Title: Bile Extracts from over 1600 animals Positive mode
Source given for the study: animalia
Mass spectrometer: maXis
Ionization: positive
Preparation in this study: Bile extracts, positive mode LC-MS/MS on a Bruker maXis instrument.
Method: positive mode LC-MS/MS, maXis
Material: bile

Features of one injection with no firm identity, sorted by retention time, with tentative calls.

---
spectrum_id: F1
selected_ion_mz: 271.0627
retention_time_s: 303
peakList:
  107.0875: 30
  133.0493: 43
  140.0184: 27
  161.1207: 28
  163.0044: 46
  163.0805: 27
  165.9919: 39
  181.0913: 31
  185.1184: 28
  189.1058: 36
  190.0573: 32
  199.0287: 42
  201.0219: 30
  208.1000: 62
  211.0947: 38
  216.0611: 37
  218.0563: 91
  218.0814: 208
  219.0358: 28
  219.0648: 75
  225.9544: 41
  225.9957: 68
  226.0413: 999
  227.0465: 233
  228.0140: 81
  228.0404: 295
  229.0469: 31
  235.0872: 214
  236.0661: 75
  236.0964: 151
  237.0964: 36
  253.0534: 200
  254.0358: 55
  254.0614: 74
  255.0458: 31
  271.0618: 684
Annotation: Precursor loses H2O to 253.0534, HCl to 235.0872, CH3NO to 226.0413. Assigned ions: 235.0872 C15H11N2O+, 226.0413 C14H9ClN+. Ion C15H12ClN2O+, likely [M+H]+ of C15H11ClN2O; structure open. Confidence 0.89.
Possible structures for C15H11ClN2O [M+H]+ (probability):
  4-[(7-chloroquinolin-4-yl)amino]phenol, Oc1ccc(Nc2ccnc3cc(Cl)ccc23)cc1: 15%
  3-amino-6-chloro-4-phenyl-1H-quinolin-2-one, Nc1c(-c2ccccc2)c2cc(Cl)ccc2[nH]c1=O: 8%
  none of these: 77%

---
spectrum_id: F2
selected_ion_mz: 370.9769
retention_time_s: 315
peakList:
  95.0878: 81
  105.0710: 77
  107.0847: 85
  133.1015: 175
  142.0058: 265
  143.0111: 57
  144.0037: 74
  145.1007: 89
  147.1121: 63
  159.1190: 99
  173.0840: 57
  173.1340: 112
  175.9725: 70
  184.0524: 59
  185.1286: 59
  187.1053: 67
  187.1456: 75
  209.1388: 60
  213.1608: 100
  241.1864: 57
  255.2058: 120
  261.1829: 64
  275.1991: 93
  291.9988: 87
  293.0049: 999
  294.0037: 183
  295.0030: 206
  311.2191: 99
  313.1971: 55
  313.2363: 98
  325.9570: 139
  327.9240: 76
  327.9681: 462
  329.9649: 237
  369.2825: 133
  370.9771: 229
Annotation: Precursor loses CH3NO to 325.9570. Fragments with one fitting formula: 147.1121 C6H15N2O2+, 145.1007 C11H13+, 133.1015 C10H13+. No formula scored well. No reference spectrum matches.

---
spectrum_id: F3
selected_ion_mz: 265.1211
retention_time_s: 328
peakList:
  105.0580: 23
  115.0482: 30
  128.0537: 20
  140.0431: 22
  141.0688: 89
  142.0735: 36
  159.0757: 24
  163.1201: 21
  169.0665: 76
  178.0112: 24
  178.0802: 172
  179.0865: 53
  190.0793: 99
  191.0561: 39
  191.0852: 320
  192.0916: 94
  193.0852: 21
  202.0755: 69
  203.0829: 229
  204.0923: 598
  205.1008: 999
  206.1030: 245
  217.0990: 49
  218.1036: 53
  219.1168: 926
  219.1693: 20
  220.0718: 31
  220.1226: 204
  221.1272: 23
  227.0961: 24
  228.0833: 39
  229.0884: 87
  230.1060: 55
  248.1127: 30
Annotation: Precursor loses CH2O2 to 219.1168, C2H4O2 to 205.1008. Fragment formulas: 219.1168 C17H15+, 205.1008 C16H13+, 191.0852 C15H11+. Ion C18H17O2+, likely [M+H]+ of C18H16O2; structure open. Confidence 0.82.

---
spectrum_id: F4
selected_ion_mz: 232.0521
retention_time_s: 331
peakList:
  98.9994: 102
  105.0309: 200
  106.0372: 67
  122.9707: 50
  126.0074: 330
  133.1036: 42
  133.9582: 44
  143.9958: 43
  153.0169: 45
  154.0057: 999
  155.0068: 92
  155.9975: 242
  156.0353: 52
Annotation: Precursor loses C6H6 to 154.0057. Best ion formula, uncertain: C13H11ClNO+. The call may need more than this one scan. Confidence 0.77.
Possible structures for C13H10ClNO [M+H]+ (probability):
  2-Amino-5-chlorobenzophenone, Nc1ccc(Cl)cc1C(=O)c1ccccc1: 54%
  (2-amino-4-chlorophenyl)-phenylmethanone, Nc1cc(Cl)ccc1C(=O)c1ccccc1: 3%
  none of these: 43%

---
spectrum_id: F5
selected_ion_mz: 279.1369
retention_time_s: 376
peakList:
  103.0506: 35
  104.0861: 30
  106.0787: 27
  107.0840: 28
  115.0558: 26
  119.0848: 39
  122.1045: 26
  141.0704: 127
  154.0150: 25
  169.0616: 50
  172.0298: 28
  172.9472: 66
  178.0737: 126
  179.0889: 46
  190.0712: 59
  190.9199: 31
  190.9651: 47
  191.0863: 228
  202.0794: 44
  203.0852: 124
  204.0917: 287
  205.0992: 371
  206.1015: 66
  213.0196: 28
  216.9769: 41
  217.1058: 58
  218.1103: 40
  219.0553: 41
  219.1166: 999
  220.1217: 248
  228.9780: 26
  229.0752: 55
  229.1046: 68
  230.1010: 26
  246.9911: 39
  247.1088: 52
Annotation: Precursor loses C2H4O2 to 219.1166. Assigned ions: 219.1166 C17H15+, 205.0992 C16H13+, 191.0863 C15H11+, 141.0704 C11H9+. Ion C19H19O2+, likely [M+H]+ of C19H18O2; structure open. Confidence 0.82.

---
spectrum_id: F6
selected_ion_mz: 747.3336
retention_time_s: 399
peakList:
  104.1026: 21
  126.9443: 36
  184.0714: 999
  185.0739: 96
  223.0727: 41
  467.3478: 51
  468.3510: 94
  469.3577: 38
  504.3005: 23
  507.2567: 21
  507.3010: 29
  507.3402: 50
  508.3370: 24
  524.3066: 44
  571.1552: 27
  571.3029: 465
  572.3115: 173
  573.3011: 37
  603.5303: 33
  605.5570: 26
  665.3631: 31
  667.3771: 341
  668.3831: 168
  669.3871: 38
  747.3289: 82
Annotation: Precursor loses SO3 to 667.3771, C6H8O6 to 571.3029. No formula scored well. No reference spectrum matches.

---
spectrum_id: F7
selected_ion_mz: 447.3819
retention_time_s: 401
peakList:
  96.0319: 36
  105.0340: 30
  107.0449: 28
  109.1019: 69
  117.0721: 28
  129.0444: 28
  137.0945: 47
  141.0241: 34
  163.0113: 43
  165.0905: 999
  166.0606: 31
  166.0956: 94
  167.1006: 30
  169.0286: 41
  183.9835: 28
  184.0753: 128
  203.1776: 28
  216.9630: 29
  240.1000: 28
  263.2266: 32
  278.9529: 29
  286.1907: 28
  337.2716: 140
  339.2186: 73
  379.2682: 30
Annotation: Best ion formula, uncertain: C29H51O3+. This ion alone may not settle the call. Confidence 0.61.

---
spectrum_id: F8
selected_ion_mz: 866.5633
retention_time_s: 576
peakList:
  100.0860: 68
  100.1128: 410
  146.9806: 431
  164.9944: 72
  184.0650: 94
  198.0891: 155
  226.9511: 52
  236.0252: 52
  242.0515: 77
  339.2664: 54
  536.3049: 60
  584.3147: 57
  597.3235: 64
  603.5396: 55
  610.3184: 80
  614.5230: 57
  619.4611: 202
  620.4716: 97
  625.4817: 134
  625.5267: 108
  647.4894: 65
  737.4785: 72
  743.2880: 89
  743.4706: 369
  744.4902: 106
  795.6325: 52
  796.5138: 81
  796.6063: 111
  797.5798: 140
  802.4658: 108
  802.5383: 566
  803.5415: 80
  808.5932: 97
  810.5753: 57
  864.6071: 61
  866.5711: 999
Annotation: Fragments with one fitting formula: 100.1128 C6H14N+, 100.0860 C4H10N3+. No formula scored well. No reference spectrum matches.

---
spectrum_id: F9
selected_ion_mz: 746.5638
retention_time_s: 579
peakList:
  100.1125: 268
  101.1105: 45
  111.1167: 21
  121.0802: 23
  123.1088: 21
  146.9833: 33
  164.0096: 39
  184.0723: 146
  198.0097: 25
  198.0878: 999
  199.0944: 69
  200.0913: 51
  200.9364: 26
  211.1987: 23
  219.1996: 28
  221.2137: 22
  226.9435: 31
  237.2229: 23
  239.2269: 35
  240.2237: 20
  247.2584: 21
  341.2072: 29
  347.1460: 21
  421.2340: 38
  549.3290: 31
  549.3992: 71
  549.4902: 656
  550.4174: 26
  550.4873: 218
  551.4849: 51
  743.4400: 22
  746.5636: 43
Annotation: Peaks explained: 551.4849 C38H63O2+, 198.0878 C6H17NO4P+, 100.1125 C6H14N+. Ion C41H81NO8P+, likely [M+H]+ of C41H80NO8P; structure open. Class: Glycerophospholipids. Confidence 0.76.

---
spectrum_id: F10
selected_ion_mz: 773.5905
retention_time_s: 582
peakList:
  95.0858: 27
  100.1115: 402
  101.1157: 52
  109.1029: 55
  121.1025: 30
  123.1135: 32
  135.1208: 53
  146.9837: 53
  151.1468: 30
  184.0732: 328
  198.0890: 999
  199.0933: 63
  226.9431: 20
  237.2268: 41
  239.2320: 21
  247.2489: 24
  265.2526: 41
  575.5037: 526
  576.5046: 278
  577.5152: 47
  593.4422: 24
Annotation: Best ion formula, uncertain: C43H83NO8P+.

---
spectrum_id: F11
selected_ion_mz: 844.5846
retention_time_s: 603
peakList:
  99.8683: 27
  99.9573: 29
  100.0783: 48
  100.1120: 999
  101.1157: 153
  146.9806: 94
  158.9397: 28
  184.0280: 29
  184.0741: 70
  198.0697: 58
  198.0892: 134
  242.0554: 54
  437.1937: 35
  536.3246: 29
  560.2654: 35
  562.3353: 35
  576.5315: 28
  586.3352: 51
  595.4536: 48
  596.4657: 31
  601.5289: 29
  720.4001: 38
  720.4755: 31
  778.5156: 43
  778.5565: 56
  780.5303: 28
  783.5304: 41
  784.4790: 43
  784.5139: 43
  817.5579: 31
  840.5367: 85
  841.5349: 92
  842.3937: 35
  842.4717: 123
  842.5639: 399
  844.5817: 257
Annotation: Best ion formula, uncertain: C47H84NNaO8P+.

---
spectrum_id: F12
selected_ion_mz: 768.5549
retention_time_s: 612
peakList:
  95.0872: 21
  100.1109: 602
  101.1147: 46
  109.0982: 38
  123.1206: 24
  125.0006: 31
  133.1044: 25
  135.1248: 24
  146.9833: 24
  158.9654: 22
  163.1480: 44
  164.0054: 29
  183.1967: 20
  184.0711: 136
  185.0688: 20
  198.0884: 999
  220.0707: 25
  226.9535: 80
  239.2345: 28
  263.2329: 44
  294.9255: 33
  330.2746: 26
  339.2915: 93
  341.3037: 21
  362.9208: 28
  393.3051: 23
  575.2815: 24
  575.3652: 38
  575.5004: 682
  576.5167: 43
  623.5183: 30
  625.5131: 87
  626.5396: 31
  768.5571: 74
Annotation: Assigned ions: 575.5004 C37H67O4+, 198.0884 C6H17NO4P+. Best ion formula, uncertain: C43H79NO8P+.

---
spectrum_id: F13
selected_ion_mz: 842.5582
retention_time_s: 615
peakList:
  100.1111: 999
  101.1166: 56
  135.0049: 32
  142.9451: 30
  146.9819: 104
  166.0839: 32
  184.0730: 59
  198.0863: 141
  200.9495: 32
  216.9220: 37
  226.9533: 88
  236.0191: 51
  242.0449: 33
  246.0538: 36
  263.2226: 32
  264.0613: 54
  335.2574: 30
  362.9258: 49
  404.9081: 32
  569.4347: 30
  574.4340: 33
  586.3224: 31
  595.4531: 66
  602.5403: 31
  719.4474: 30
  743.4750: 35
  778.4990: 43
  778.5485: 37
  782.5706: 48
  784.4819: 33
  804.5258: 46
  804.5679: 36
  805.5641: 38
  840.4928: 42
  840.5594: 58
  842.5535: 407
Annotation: Best ion formula, uncertain: C45H81NO11P+. This ion alone may not settle the call. Confidence 0.50.

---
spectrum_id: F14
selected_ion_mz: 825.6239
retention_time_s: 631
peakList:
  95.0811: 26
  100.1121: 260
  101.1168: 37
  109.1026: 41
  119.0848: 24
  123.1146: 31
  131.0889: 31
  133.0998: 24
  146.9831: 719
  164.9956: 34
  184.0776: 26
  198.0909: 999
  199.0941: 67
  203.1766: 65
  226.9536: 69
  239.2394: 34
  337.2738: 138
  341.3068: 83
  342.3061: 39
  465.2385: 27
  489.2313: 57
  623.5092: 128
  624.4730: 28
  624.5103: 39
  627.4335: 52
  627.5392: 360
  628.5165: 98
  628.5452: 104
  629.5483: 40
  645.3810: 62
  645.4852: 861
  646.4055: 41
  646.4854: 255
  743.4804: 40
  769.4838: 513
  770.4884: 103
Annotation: Best ion formula, uncertain: C47H87NO8P+. The selected precursor is its M+1 isotope peak. Confidence 0.52.

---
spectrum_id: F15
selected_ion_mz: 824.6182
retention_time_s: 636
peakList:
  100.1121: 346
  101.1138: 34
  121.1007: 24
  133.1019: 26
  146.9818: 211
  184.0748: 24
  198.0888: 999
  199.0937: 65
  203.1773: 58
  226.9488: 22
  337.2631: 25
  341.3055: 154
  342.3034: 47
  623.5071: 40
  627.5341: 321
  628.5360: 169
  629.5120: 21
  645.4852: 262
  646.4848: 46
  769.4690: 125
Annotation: Best ion formula, uncertain: C47H87NO8P+.

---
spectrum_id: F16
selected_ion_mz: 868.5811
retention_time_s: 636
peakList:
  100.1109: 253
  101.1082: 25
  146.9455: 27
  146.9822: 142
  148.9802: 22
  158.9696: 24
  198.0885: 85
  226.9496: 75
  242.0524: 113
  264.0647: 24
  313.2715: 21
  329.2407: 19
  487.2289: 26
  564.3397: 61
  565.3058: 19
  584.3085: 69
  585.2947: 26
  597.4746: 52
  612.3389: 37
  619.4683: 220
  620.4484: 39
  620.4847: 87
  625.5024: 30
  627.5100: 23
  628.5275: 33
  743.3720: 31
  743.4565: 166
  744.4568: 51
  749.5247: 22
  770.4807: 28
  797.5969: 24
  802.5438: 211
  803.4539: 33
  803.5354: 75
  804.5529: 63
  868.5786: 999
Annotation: Fragments with one fitting formula: 101.1082 C5H13N2+, 100.1109 C6H14N+. No formula scored well. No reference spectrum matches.

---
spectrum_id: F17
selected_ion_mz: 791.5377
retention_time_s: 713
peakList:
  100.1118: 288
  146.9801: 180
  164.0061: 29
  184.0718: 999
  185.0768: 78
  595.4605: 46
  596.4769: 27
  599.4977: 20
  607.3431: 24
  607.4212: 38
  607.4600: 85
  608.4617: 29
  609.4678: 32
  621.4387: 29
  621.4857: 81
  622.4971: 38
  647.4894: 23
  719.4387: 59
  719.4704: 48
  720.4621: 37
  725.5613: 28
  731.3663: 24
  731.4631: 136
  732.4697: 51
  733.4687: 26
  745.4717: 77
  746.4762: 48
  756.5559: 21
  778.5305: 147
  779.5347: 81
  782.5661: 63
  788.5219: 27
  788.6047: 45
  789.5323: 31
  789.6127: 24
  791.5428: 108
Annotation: Best ion formula, uncertain: C43H78NNaO8P+. Class: Glycerophospholipids. The selected precursor is its M+1 isotope peak. Confidence 0.86.
